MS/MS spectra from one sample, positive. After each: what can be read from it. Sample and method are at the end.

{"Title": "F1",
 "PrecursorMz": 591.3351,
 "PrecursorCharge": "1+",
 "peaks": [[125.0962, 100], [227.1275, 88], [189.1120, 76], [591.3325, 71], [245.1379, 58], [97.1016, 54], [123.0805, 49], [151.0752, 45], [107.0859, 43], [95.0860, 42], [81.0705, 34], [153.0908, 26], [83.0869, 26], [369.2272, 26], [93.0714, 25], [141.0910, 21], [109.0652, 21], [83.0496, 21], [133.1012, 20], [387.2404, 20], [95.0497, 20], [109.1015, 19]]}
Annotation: By mass alone: 133.1012 C10H13+, 109.1015 C8H13+, 109.0652 C7H9O+, 107.0859 C8H11+, 97.1016 C7H13+, 95.0860 C7H11+, 95.0497 C6H7O+, 83.0496 C5H7O+, 81.0705 C6H9+. tR 259 s.

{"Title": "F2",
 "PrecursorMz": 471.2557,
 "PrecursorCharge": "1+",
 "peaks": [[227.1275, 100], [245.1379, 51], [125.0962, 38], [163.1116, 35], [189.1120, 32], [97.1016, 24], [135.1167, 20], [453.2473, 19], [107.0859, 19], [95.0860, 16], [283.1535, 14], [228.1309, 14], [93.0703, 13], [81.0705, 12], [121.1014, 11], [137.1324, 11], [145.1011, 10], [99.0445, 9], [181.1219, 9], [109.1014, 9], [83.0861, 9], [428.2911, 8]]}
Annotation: C24H39O9+; most likely C24H38O9 as [M+H]+. No structure assigned. tR 263 s.
Assigned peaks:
  453.2473 C24H37O8+
  283.1535 C15H23O5+
  245.1379 C12H21O5+
  227.1275 C12H19O4+
  189.1120 C9H17O4+
  181.1219 C11H17O2+
  163.1116 C11H15O+
  145.1011 C11H13+
  137.1324 C10H17+
  135.1167 C10H15+
  121.1014 C9H13+
  109.1014 C8H13+
  107.0859 C8H11+
  99.0445 C5H7O2+
  97.1016 C7H13+
  95.0860 C7H11+
  93.0703 C7H9+
  83.0861 C6H11+
  81.0705 C6H9+

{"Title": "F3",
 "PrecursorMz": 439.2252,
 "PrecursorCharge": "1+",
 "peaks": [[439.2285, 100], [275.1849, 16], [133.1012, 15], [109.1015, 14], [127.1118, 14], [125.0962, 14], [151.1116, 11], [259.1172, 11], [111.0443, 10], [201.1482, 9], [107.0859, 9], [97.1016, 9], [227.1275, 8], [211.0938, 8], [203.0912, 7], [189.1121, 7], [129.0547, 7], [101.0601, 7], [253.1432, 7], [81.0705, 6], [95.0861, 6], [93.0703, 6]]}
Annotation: By mass alone: 133.1012 C10H13+, 111.0443 C6H7O2+, 109.1015 C8H13+, 107.0859 C8H11+, 101.0601 C5H9O2+, 97.1016 C7H13+, 95.0861 C7H11+, 93.0703 C7H9+, 81.0705 C6H9+. Ranked ion formulas (unconfirmed): C23H36O6P+ 0.20. tR 262 s.

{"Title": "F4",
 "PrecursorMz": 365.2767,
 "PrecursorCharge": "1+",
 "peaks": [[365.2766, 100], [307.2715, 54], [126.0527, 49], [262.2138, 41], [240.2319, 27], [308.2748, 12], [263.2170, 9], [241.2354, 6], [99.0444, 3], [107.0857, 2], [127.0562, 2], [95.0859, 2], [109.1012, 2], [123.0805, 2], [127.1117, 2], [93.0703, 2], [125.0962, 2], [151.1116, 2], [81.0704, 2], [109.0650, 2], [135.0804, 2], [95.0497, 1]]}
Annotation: Likely Lauramidopropyl betaine, CCCCCCCCCCCC(=O)NCCC[N+](C)(C)CC(=O)[O-] or a close isomer (C19H38N2O3, [M+Na]+). tR 258 s.
Assigned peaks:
  365.2766 C19H38N2NaO3+ (precursor)
  307.2715 C17H36N2NaO+
  262.2138 C15H29NNaO+
  240.2319 C15H30NO+
  126.0527 C4H9NNaO2+
  109.1012 C8H13+
  107.0857 C8H11+
  99.0444 C5H7O2+
  95.0859 C7H11+
Ranked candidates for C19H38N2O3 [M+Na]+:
  Lauramidopropyl betaine, CCCCCCCCCCCC(=O)NCCC[N+](C)(C)CC(=O)[O-], p=84%
  something else, p=16%

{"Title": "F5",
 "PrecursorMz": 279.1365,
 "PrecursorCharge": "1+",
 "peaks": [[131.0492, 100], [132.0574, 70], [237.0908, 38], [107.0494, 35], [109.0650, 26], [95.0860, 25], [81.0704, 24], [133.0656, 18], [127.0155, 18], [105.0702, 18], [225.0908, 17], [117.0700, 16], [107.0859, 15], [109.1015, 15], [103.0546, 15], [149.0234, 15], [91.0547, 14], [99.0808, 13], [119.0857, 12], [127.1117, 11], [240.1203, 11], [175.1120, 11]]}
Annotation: Precursor loses C3H6 to 237.0908. By mass alone: 119.0857 C9H11+, 117.0700 C9H9+, 109.1015 C8H13+, 109.0650 C7H9O+, 107.0859 C8H11+, 107.0494 C7H7O+, 105.0702 C8H9+, 103.0546 C8H7+, 99.0808 C6H11O+, 95.0860 C7H11+, 91.0547 C7H7+, 81.0704 C6H9+. Ranked ion formulas (unconfirmed): C19H19O2+ 0.21; C11H23N2O4S+ 0.16. tR 262 s.

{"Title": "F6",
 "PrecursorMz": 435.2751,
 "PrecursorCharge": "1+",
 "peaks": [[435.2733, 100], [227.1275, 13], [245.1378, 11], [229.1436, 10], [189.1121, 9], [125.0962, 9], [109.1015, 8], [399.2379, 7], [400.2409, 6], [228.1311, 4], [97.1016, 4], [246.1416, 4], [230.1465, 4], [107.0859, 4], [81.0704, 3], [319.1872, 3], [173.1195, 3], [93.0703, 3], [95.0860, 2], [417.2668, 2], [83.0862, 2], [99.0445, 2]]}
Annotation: Precursor loses H2O to 417.2668. By mass alone: 109.1015 C8H13+, 107.0859 C8H11+, 99.0445 C5H7O2+, 97.1016 C7H13+, 95.0860 C7H11+, 93.0703 C7H9+, 83.0862 C6H11+, 81.0704 C6H9+. tR 258 s.

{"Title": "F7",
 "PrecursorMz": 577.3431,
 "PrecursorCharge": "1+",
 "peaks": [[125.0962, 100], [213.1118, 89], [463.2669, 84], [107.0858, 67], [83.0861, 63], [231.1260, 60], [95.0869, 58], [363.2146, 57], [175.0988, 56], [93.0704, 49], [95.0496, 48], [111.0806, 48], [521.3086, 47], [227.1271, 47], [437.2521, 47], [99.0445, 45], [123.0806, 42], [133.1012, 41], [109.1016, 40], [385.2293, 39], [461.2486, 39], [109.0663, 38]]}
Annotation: By mass alone: 133.1012 C10H13+, 111.0806 C7H11O+, 109.1016 C8H13+, 107.0858 C8H11+, 99.0445 C5H7O2+, 95.0496 C6H7O+, 93.0704 C7H9+, 83.0861 C6H11+. tR 261 s.

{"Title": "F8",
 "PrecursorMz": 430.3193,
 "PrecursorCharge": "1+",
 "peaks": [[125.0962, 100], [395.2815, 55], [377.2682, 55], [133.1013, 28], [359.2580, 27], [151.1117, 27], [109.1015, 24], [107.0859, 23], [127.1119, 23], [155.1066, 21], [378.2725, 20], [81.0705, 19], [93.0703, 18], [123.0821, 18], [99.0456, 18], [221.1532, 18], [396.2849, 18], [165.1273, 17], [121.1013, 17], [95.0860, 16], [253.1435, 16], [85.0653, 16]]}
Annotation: Precursor loses H2O + NH3 to 395.2815. By mass alone: 133.1013 C10H13+, 121.1013 C9H13+, 109.1015 C8H13+, 107.0859 C8H11+, 95.0860 C7H11+, 93.0703 C7H9+, 85.0653 C5H9O+, 81.0705 C6H9+. tR 257 s.

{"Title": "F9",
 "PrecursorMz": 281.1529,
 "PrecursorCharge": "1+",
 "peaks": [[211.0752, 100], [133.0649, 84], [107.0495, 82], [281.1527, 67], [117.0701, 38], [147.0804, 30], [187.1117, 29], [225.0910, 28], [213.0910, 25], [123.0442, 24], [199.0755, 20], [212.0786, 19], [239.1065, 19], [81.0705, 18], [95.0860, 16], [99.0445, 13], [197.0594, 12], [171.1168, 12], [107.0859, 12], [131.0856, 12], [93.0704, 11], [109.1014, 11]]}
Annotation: C19H21O2+; most likely C19H20O2 as [M+H]+. No structure assigned. tR 258 s.
Assigned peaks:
  281.1527 C19H21O2+ (precursor)
  239.1065 C16H15O2+
  225.0910 C15H13O2+
  213.0910 C14H13O2+
  211.0752 C14H11O2+
  199.0755 C13H11O2+
  197.0594 C13H9O2+
  187.1117 C13H15O+
  171.1168 C13H15+
  147.0804 C10H11O+
  133.0649 C9H9O+
  131.0856 C10H11+
  123.0442 C7H7O2+
  117.0701 C9H9+
  109.1014 C8H13+
  107.0859 C8H11+
  107.0495 C7H7O+
  99.0445 C5H7O2+
  95.0860 C7H11+
  93.0704 C7H9+
  81.0705 C6H9+
Ranked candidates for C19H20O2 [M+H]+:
  Oc1ccc2cc1Oc1ccc(cc1)CCCC=CCC2, p=46%
  something else, p=54%

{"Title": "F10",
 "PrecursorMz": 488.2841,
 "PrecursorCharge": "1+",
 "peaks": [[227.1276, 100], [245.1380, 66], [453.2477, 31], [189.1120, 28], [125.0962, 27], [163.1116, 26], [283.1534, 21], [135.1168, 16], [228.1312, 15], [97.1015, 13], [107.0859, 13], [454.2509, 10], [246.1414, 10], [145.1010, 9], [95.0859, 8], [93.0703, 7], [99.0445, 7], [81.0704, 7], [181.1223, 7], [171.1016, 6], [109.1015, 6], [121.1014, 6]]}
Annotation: Precursor loses H2O + NH3 to 453.2477. Ranked ion formulas (unconfirmed): C24H42NO9+ 0.63. The first would be C24H38O9 as [M+NH4]+. Under C24H42NO9+: main product ions: 453.2477 C24H37O8+, 283.1534 C15H23O5+, 245.1380 C12H21O5+, 227.1276 C12H19O4+, 189.1120 C9H17O4+, 181.1223 C11H17O2+, 171.1016 C9H15O3+, 163.1116 C11H15O+, 145.1010 C11H13+, 135.1168 C10H15+, 121.1014 C9H13+, 109.1015 C8H13+, 107.0859 C8H11+, 99.0445 C5H7O2+, 97.1015 C7H13+, 95.0859 C7H11+, 93.0703 C7H9+, 81.0704 C6H9+. tR 264 s.

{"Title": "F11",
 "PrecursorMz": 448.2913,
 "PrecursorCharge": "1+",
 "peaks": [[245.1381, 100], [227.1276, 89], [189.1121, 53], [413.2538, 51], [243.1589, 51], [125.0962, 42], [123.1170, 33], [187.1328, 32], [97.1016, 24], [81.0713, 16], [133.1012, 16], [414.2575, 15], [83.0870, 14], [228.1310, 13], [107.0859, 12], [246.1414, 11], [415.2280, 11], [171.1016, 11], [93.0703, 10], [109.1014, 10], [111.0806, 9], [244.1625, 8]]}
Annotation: Tentative composition C22H42NO8+. tR 263 s.
Assigned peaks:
  413.2538 C22H37O7+
  245.1381 C12H21O5+
  243.1589 C13H23O4+
  227.1276 C12H19O4+
  189.1121 C9H17O4+
  187.1328 C10H19O3+
  171.1016 C9H15O3+
  133.1012 C10H13+
  123.1170 C9H15+
  111.0806 C7H11O+
  109.1014 C8H13+
  107.0859 C8H11+
  97.1016 C7H13+
  93.0703 C7H9+

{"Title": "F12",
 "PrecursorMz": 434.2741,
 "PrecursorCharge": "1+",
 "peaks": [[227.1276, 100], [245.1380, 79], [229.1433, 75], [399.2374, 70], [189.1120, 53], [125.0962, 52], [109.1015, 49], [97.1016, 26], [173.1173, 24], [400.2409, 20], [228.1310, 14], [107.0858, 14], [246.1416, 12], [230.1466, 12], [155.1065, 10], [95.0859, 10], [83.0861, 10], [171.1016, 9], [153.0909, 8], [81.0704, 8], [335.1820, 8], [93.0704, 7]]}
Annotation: C21H40NO8+; most likely C21H36O8 as [M+NH4]+. No structure assigned. tR 259 s.
Assigned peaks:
  399.2374 C21H35O7+
  245.1380 C12H21O5+
  229.1433 C12H21O4+
  227.1276 C12H19O4+
  189.1120 C9H17O4+
  173.1173 C9H17O3+
  171.1016 C9H15O3+
  155.1065 C9H15O2+
  153.0909 C9H13O2+
  109.1015 C8H13+
  107.0858 C8H11+
  97.1016 C7H13+
  95.0859 C7H11+
  93.0704 C7H9+
  83.0861 C6H11+
  81.0704 C6H9+

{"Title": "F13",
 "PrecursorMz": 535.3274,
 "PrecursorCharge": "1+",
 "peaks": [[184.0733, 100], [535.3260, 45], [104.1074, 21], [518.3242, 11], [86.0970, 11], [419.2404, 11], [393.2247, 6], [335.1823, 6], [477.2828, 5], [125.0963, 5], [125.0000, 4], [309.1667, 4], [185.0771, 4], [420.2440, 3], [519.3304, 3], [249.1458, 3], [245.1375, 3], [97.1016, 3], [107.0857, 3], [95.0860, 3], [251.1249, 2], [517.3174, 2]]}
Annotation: By mass alone: 104.1074 C5H14NO+, 86.0970 C5H12N+. tR 260 s.

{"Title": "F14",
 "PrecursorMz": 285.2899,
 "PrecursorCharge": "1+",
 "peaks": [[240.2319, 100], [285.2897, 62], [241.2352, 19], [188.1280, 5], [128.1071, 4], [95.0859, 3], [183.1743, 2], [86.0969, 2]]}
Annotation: [M+H]+ of C17H36N2O; a weak lead is N-[3-(Dimethylamino)propyl]dodecanamide, CCCCCCCCCCCC(=O)NCCCN(C)C or something close to it. tR 264 s.
Assigned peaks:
  285.2897 C17H37N2O+ (precursor)
  240.2319 C15H30NO+
  128.1071 C7H14NO+
Ranked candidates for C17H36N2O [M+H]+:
  N-[3-(Dimethylamino)propyl]dodecanamide, CCCCCCCCCCCC(=O)NCCCN(C)C, p=62%
  something else, p=38%

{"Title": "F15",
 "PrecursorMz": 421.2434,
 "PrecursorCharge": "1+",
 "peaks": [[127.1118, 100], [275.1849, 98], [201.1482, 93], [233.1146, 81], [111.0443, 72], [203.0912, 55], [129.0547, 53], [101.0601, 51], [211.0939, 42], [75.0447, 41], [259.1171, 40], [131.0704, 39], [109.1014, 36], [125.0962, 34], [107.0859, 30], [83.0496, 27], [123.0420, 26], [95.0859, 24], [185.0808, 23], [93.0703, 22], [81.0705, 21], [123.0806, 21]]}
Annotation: Tentative composition C20H37O9+. Another ion of the same compound would help confirm this. tR 261 s.
Assigned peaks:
  275.1849 C14H27O5+
  259.1171 C12H19O6+
  203.0912 C9H15O5+
  201.1482 C11H21O3+
  185.0808 C9H13O4+
  131.0704 C6H11O3+
  129.0547 C6H9O3+
  127.1118 C8H15O+
  111.0443 C6H7O2+
  109.1014 C8H13+
  107.0859 C8H11+
  101.0601 C5H9O2+
  95.0859 C7H11+
  93.0703 C7H9+
  83.0496 C5H7O+
  81.0705 C6H9+
  75.0447 C3H7O2+

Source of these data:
Organism or sample type: Homo sapiens
Acquired on: Q Exactive
Material: skin swab
Study: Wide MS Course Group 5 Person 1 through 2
